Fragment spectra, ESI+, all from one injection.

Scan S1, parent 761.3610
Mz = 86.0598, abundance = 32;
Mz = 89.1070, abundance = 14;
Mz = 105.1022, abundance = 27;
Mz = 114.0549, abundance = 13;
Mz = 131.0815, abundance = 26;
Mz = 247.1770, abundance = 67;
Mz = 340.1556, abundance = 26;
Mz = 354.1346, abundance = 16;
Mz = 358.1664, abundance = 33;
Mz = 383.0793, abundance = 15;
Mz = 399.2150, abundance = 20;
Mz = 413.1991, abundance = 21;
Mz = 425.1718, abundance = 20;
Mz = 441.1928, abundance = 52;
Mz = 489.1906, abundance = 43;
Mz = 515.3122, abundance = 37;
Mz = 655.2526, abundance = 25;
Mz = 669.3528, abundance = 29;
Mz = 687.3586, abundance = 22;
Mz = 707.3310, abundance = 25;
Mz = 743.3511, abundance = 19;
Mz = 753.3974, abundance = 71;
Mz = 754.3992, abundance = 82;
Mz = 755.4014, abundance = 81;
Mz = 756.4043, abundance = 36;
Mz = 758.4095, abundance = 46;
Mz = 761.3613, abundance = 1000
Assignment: Tentative composition C29H54N8NaO14+. Another ion of the same compound would help confirm this. Retention 86 s.
Peaks: 761.3613 = precursor; 743.3511 = C29H52N8NaO13+ loss of H2O; 131.0815 = C5H11N2O2+; 114.0549 = C5H8NO2+; 105.1022 = C4H13N2O+; 89.1070 = C4H13N2+; 86.0598 = C4H8NO+

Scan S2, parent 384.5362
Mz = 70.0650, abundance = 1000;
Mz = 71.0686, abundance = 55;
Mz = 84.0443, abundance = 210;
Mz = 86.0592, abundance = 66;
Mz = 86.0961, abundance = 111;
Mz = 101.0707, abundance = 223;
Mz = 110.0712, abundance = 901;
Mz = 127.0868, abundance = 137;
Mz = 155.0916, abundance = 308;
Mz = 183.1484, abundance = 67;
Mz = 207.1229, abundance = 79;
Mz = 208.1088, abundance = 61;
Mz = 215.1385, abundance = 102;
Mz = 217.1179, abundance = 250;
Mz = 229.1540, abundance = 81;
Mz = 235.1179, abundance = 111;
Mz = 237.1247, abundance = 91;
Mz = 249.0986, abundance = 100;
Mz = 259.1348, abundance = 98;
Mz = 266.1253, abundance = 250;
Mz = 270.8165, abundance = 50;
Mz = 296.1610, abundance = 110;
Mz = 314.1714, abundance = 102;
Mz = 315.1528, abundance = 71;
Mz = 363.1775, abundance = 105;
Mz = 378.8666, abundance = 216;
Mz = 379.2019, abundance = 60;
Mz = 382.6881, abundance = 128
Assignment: By mass alone: 127.0868 C6H11N2O+, 101.0707 C4H9N2O+, 86.0961 C5H12N+, 86.0592 C4H8NO+, 84.0443 C4H6NO+, 70.0650 C4H8N+. Often a marker: 84.0443 (glutamate or glutamine fragment), 70.0650 (proline immonium); isomers are possible. Retention 73 s.

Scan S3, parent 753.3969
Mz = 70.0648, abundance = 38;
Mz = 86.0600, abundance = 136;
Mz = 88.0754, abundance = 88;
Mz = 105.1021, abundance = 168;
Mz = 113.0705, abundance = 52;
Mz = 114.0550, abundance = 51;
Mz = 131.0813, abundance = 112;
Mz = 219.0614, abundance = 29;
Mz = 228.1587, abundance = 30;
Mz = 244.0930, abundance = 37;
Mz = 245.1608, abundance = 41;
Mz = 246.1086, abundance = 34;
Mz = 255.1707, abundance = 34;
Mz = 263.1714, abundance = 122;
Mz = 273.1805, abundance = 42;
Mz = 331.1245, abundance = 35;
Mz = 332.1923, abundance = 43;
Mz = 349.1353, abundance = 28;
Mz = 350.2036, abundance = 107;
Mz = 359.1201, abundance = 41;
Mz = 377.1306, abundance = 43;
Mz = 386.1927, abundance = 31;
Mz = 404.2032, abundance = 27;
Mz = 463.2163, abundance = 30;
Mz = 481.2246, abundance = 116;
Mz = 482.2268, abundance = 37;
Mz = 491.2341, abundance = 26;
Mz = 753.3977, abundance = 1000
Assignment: By mass alone: 131.0813 C5H11N2O2+, 114.0550 C5H8NO2+, 113.0705 C5H9N2O+, 105.1021 C4H13N2O+, 88.0754 C4H10NO+, 86.0600 C4H8NO+, 70.0648 C4H8N+. Often a marker: 70.0648 (proline immonium); isomers are possible. Ranked ion formulas (unconfirmed): C41H57N2O11+ 0.12. Retention 80 s.

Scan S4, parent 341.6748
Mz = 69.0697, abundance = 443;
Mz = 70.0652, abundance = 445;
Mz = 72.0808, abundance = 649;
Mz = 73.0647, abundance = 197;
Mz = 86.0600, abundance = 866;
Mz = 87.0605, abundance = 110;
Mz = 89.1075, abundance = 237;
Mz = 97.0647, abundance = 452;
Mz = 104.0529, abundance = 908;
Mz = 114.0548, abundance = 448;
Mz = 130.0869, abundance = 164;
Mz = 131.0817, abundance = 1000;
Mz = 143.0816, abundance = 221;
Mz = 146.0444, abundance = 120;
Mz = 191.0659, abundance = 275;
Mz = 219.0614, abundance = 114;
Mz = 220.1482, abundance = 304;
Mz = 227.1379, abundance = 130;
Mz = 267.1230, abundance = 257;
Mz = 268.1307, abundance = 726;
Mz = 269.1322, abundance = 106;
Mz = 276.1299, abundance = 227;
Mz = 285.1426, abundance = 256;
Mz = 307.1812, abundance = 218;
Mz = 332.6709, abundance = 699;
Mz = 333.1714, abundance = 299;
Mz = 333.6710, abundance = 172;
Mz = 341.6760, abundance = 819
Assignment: By mass alone: 131.0817 C5H11N2O2+, 130.0869 C6H12NO2+, 114.0548 C5H8NO2+, 89.1075 C4H13N2+, 86.0600 C4H8NO+, 72.0808 C4H10N+, 70.0652 C4H8N+, 69.0697 C5H9+. Often a marker: 70.0652 (proline immonium); isomers are possible. Retention 84 s.

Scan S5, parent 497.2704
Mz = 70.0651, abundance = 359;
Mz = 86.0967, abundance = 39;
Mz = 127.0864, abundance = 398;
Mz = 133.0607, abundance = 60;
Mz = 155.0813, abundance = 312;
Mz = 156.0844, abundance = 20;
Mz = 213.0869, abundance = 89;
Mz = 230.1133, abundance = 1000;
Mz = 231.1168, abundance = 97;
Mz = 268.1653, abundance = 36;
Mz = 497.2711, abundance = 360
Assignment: [M+H]+ of C22H36N6O7; a weak lead is CCC(C)C(NC(=O)C1CCCN1C(=O)CN)C(=O)N1CCCC1C(=O)NC(CC(N)=O)C(=O)O or something close to it. Likely class: Polypeptides. Retention 80 s.
Possible structures for C22H36N6O7 [M+H]+ (probability): CCC(C)C(NC(=O)C1CCCN1C(=O)CN)C(=O)N1CCCC1C(=O)NC(CC(N)=O)C(=O)O 0.30; CC(C)CC(NC(=O)C1CCCN1C(=O)CN)C(=O)N1CCCC1C(=O)NC(CC(N)=O)C(=O)O (in silico) 0.10; other 0.60
Peaks: 497.2711 = precursor; 230.1133 = C9H16N3O4+; 213.0869 = C9H13N2O4+; 155.0813 = C7H11N2O2+; 133.0607 = C4H9N2O3+; 127.0864 = C6H11N2O+; 70.0651 = C4H8N+

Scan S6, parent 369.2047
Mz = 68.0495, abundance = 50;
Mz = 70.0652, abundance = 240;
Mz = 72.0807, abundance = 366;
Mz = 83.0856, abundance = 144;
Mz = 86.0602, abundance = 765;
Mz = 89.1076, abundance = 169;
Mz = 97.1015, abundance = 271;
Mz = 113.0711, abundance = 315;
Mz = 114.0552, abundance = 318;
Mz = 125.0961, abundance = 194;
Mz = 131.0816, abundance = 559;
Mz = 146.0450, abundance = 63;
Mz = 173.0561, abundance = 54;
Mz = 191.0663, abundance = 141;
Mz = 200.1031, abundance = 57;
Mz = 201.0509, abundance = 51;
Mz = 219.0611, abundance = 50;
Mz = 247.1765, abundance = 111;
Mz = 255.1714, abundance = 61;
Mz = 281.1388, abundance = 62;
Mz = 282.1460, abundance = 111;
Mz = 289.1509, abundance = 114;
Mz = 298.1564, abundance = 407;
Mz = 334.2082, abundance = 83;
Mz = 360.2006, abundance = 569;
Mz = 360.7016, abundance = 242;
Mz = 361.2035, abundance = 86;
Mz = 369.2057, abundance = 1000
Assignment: By mass alone: 131.0816 C5H11N2O2+, 114.0552 C5H8NO2+, 113.0711 C5H9N2O+, 97.1015 C7H13+, 89.1076 C4H13N2+, 86.0602 C4H8NO+, 83.0856 C6H11+, 72.0807 C4H10N+, 70.0652 C4H8N+, 68.0495 C4H6N+. Often a marker: 70.0652 (proline immonium); isomers are possible. Retention 84 s.

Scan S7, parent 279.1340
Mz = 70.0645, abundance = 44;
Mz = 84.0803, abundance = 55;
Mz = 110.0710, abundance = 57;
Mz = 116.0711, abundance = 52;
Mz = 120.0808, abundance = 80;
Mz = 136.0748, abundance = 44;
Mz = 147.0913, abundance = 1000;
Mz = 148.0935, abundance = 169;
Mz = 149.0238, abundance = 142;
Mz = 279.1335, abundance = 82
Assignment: [M+H]+ of C14H18N2O4, probably alpha-ribazole, Cc1cc2ncn(C3OC(CO)C(O)C3O)c2cc1C. Likely class: Nucleoside and nucleotide analogues. Retention 74 s.
Possible structures for C14H18N2O4 [M+H]+ (probability): alpha-ribazole, Cc1cc2ncn(C3OC(CO)C(O)C3O)c2cc1C 0.80; other 0.20
Peaks: 279.1335 = precursor; 149.0238 = C8H5O3+; 147.0913 = C9H11N2+ (piece *n1cnc2cc(C)c(C)cc21); 136.0748 = C8H10NO+; 120.0808 = C8H10N+; 116.0711 = C5H10NO2+; 84.0803 = C5H10N+; 70.0645 = C4H8N+

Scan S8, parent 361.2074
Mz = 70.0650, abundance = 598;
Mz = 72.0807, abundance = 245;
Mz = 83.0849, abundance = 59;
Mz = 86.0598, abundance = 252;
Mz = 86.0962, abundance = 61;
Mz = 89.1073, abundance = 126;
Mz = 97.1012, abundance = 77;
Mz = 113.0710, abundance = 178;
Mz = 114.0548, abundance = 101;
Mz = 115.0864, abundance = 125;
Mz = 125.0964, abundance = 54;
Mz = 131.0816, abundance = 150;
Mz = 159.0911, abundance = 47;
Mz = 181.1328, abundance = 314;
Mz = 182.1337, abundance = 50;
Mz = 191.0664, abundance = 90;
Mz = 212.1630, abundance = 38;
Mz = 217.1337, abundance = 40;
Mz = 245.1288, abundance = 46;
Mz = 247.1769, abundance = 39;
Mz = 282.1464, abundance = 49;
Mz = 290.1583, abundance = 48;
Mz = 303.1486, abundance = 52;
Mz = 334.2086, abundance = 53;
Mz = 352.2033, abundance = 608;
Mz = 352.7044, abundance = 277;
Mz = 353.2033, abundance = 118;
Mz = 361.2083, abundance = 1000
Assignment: Tentative composition C15H29N4O6+. The call may need more than this one scan. Retention 83 s.
Peaks: 361.2083 = precursor; 247.1769 = C10H23N4O3+; 245.1288 = C14H17N2O2+; 217.1337 = C13H17N2O+; 191.0664 = C6H11N2O5+; 181.1328 = C10H17N2O+; 159.0911 = C10H11N2+; 131.0816 = C5H11N2O2+; 125.0964 = C8H13O+; 115.0864 = C5H11N2O+; 114.0548 = C5H8NO2+; 113.0710 = C5H9N2O+; 97.1012 = C7H13+; 89.1073 = C4H13N2+; 86.0962 = C5H12N+; 86.0598 = C4H8NO+; 83.0849 = C6H11+; 72.0807 = C4H10N+; 70.0650 = C4H8N+

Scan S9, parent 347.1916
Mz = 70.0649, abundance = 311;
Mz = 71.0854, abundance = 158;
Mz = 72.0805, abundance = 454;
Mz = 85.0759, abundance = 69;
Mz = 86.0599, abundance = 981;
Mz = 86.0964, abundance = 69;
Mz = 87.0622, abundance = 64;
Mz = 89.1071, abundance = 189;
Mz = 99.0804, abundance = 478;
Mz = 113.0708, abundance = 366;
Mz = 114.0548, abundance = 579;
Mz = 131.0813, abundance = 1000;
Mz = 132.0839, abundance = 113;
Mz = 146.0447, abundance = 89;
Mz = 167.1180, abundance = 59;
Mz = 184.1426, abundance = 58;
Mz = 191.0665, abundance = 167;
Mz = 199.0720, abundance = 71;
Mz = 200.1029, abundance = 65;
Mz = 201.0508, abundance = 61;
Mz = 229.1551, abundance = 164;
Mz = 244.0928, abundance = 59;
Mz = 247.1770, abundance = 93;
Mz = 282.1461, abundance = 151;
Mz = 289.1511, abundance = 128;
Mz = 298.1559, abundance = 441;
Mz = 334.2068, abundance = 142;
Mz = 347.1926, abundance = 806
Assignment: Tentative composition C14H27N4O6+. The call may need more than this one scan. Retention 80 s.
Peaks: 347.1926 = precursor; 289.1511 = C11H21N4O5+ loss of C3H6O; 282.1461 = C13H20N3O4+ loss of CH7NO2; 247.1770 = C10H23N4O3+; 244.0928 = C9H14N3O5+; 229.1551 = C11H21N2O3+; 201.0508 = C7H9N2O5+; 200.1029 = C8H14N3O3+; 199.0720 = C8H11N2O4+; 191.0665 = C6H11N2O5+; 167.1180 = C9H15N2O+; 146.0447 = C5H8NO4+; 131.0813 = C5H11N2O2+; 114.0548 = C5H8NO2+; 113.0708 = C5H9N2O+; 99.0804 = C6H11O+; 89.1071 = C4H13N2+; 86.0964 = C5H12N+; 86.0599 = C4H8NO+; 85.0759 = C4H9N2+; 72.0805 = C4H10N+; 71.0854 = C5H11+; 70.0649 = C4H8N+

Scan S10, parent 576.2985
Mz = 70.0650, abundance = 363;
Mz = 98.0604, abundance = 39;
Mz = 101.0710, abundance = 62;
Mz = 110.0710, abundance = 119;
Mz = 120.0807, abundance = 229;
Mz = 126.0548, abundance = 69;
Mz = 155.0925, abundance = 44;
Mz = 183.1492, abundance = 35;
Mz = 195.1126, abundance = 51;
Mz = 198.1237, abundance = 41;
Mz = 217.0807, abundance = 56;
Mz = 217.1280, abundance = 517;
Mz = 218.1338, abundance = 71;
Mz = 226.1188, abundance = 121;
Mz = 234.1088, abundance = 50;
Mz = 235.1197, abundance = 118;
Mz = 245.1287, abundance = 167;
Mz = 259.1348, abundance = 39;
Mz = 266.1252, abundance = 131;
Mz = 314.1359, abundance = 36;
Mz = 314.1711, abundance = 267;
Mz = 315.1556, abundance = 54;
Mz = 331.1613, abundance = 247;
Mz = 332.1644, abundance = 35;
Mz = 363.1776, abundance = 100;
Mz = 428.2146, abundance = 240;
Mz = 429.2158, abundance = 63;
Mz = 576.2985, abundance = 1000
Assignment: By mass alone: 155.0925 C6H11N4O+, 120.0807 C8H10N+, 110.0710 C5H8N3+, 101.0710 C4H9N2O+, 98.0604 C5H8NO+, 70.0650 C4H8N+. Often a marker: 120.0807 (phenylalanine immonium), 110.0710 (histidine immonium), 70.0650 (proline immonium); isomers are possible. Retention 72 s.

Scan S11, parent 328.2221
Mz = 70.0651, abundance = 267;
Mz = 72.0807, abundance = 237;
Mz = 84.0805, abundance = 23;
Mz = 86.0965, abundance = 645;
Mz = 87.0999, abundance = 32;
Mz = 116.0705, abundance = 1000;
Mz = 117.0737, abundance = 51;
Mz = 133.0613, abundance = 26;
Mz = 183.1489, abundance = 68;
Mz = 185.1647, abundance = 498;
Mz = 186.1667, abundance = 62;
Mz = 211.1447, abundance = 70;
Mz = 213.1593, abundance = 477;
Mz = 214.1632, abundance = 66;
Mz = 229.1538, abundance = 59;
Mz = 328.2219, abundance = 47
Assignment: [M+H]+ of C16H29N3O4; a weak lead is Leu-Val-Pro, CC(C)CC(N)C(=O)NC(C(=O)N1CCCC1C(=O)O)C(C)C or something close to it. Likely class: Carboxylic acids and derivatives. Retention 80 s.
Possible structures for C16H29N3O4 [M+H]+ (probability): Ile-Val-Pro, CCC(C)C(N)C(=O)NC(C(=O)N1CCCC1C(=O)O)C(C)C 0.10; Val-Ile-Pro, CCC(C)C(NC(=O)C(N)C(C)C)C(=O)N1CCCC1C(=O)O 0.08; Leu-Val-Pro, CC(C)CC(N)C(=O)NC(C(=O)N1CCCC1C(=O)O)C(C)C 0.06; Val-Leu-Pro, CC(C)CC(NC(=O)C(N)C(C)C)C(=O)N1CCCC1C(=O)O 0.04; other 0.72
Peaks: 328.2219 = precursor; 229.1538 = C11H21N2O3+ loss of C5H9NO; 213.1593 = C11H21N2O2+; 211.1447 = C11H19N2O2+; 185.1647 = C10H21N2O+; 183.1489 = C10H19N2O+; 116.0705 = C5H10NO2+; 86.0965 = C5H12N+; 72.0807 = C4H10N+; 70.0651 = C4H8N+

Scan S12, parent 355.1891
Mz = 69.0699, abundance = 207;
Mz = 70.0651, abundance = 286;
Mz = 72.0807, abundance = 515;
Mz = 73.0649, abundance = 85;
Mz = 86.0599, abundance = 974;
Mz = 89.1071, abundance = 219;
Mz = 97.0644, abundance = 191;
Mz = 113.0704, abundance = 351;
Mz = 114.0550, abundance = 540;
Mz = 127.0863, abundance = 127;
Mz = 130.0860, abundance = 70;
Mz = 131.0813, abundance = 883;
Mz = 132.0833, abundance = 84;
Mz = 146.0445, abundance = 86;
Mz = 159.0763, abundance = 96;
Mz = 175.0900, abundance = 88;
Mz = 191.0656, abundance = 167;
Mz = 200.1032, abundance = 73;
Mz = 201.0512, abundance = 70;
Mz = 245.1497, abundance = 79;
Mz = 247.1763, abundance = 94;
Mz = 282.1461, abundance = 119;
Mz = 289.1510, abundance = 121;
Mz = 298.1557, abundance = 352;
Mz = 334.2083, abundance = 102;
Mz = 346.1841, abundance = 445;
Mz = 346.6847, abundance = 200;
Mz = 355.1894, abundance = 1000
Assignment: By mass alone: 131.0813 C5H11N2O2+, 114.0550 C5H8NO2+, 113.0704 C5H9N2O+, 89.1071 C4H13N2+, 86.0599 C4H8NO+, 72.0807 C4H10N+, 70.0651 C4H8N+, 69.0699 C5H9+. Often a marker: 70.0651 (proline immonium); isomers are possible. Ranked ion formulas (unconfirmed): C14H31N2O6S+ 0.13. Retention 62 s.

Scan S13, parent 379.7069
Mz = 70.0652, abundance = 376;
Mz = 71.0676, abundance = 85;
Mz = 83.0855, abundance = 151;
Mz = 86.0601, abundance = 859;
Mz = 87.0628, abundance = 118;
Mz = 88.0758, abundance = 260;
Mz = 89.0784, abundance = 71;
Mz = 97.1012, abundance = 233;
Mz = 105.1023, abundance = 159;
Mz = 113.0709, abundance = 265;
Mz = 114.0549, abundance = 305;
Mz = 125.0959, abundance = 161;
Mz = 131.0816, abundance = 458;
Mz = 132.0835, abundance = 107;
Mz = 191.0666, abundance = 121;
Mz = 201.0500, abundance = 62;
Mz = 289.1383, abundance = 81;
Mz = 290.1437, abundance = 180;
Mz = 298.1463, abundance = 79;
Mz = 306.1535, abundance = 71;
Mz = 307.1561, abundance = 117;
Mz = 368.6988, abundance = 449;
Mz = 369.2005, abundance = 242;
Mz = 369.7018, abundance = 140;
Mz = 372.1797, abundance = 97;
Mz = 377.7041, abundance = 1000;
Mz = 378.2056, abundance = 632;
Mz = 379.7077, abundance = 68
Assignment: By mass alone: 131.0816 C5H11N2O2+, 114.0549 C5H8NO2+, 113.0709 C5H9N2O+, 105.1023 C4H13N2O+, 97.1012 C7H13+, 88.0758 C4H10NO+, 86.0601 C4H8NO+, 83.0855 C6H11+, 70.0652 C4H8N+. Often a marker: 70.0652 (proline immonium); isomers are possible. Retention 87 s.

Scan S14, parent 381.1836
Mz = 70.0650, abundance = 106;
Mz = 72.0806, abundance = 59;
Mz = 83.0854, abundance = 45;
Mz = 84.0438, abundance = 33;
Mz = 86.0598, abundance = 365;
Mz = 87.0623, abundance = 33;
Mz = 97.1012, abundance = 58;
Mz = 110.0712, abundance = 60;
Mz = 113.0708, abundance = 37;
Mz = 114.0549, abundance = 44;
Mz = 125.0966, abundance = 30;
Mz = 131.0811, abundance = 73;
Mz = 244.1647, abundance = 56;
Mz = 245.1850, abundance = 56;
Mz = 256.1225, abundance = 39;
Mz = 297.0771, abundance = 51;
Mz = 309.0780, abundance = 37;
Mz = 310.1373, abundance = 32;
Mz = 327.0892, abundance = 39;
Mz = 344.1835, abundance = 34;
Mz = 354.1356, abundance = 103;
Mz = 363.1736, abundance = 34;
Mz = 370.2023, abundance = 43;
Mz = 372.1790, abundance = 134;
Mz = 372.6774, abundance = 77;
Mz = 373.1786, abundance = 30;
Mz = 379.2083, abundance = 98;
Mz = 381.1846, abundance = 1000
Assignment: By mass alone: 131.0811 C5H11N2O2+, 125.0966 C8H13O+, 114.0549 C5H8NO2+, 113.0708 C5H9N2O+, 110.0712 C5H8N3+, 97.1012 C7H13+, 86.0598 C4H8NO+, 84.0438 C4H6NO+, 83.0854 C6H11+, 72.0806 C4H10N+, 70.0650 C4H8N+. Often a marker: 110.0712 (histidine immonium), 70.0650 (proline immonium); isomers are possible. Retention 80 s.

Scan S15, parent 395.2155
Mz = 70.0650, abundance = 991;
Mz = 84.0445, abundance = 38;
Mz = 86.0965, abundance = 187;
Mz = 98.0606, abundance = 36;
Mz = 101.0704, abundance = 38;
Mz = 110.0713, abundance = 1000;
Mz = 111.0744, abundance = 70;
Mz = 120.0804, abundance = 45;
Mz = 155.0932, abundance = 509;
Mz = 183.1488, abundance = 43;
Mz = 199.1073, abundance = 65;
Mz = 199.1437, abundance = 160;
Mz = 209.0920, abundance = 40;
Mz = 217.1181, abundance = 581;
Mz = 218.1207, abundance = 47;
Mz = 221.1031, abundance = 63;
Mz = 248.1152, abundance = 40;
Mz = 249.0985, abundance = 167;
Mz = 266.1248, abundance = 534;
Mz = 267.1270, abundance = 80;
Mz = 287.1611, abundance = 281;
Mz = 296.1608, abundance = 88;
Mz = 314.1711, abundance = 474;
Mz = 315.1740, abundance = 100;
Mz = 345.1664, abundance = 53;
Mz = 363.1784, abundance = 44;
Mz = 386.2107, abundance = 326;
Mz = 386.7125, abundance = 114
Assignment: By mass alone: 86.0965 C5H12N+, 70.0650 C4H8N+. Often a marker: 86.0965 (leucine or isoleucine immonium), 70.0650 (proline immonium); isomers are possible. Retention 77 s.

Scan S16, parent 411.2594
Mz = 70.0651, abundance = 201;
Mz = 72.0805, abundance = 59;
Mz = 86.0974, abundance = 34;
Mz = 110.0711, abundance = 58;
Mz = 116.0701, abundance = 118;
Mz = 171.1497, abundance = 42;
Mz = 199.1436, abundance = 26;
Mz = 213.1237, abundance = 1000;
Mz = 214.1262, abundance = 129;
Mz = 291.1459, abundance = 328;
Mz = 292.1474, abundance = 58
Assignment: Likely CC(C)C(N)C(=O)NC(C(=O)N1CCCC1C(=O)N1CCCC1C(=O)O)C(C)C or a close isomer (C20H34N4O5, [M+H]+). Likely class: Polypeptides. Retention 74 s.
Possible structures for C20H34N4O5 [M+H]+ (probability): CC(C)C(N)C(=O)NC(C(=O)N1CCCC1C(=O)N1CCCC1C(=O)O)C(C)C 0.74; other 0.26
Peaks: 291.1459 = C16H21NO4+•; 213.1237 = C10H17N2O3+; 171.1497 = C9H19N2O+; 116.0701 = C5H10NO2+; 110.0711 = C5H8N3+; 72.0805 = C4H10N+; 70.0651 = C4H8N+

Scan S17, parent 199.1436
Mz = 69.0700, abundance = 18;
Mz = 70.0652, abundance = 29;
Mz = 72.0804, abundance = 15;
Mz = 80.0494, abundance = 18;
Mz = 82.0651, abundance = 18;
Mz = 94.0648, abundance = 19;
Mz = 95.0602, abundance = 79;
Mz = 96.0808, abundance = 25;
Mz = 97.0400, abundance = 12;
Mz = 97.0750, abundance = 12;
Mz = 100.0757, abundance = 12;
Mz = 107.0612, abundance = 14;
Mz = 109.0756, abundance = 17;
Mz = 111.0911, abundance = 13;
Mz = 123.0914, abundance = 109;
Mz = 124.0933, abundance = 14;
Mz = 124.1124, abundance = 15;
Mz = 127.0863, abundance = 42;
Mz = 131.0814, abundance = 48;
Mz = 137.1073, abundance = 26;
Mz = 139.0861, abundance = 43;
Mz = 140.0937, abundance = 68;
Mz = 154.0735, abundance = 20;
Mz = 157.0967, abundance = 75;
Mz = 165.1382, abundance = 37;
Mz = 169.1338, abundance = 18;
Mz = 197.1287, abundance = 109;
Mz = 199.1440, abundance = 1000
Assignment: Tentative composition C10H19N2O2+. Retention 77 s.
Peaks: 199.1440 = precursor; 169.1338 = C9H17N2O+ loss of CH2O; 157.0967 = C7H13N2O2+ loss of C3H6; 139.0861 = C7H11N2O+ loss of C3H8O; 137.1073 = C8H13N2+ loss of C2H6O2; 131.0814 = C5H11N2O2+ loss of C5H8; 127.0863 = C6H11N2O+ loss of C4H8O; 124.1124 = C8H14N+ loss of C2H5NO2; 123.0914 = C7H11N2+ loss of C3H8O2; 111.0911 = C6H11N2+ loss of C4H8O2; 109.0756 = C6H9N2+ loss of C4H10O2; 107.0612 = C6H7N2+ loss of C4H12O2; 100.0757 = C5H10NO+ loss of C5H9NO; 97.0400 = C4H5N2O+; 96.0808 = C6H10N+; 95.0602 = C5H7N2+; 94.0648 = C6H8N+; 82.0651 = C5H8N+; 80.0494 = C5H6N+; 72.0804 = C4H10N+; 70.0652 = C4H8N+; 69.0700 = C5H9+

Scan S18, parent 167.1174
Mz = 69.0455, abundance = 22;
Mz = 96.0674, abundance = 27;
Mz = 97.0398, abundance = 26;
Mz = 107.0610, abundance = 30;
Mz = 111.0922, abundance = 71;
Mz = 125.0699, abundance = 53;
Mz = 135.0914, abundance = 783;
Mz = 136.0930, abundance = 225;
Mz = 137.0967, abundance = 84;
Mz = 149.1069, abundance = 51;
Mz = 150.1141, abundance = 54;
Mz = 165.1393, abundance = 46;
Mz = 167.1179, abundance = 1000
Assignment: Likely formula C9H14N2O ([M+H]+, ion C9H15N2O+). Retention 65 s.
Peaks: 167.1179 = precursor; 149.1069 = C9H13N2+ loss of H2O; 135.0914 = C8H11N2+ loss of CH4O; 125.0699 = C6H9N2O+ loss of C3H6; 111.0922 = C6H11N2+ loss of C3H4O

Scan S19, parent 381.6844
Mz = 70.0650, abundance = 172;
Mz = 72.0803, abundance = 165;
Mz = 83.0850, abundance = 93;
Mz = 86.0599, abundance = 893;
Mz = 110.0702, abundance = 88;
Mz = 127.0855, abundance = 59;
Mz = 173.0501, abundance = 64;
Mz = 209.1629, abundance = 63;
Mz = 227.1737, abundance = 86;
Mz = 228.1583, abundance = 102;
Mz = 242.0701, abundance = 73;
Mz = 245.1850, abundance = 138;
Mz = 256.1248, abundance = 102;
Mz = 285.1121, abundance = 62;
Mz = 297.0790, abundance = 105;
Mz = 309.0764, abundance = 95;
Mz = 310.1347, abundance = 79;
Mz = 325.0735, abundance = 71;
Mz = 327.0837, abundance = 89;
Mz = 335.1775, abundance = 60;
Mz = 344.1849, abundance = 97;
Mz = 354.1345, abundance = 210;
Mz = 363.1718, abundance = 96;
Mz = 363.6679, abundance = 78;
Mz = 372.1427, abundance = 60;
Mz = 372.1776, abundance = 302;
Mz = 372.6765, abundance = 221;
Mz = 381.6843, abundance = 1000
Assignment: By mass alone: 86.0599 C4H8NO+, 83.0850 C6H11+, 72.0803 C4H10N+, 70.0650 C4H8N+. Often a marker: 70.0650 (proline immonium); isomers are possible. Retention 62 s.

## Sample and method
Source: Burkholderia cenocepacia
MS platform: impact II
Extract: C18 SPE
Strain: K56-2
Genotype: wild type
Medium: M9 minimal medium
Method: positive mode, impact II
Title: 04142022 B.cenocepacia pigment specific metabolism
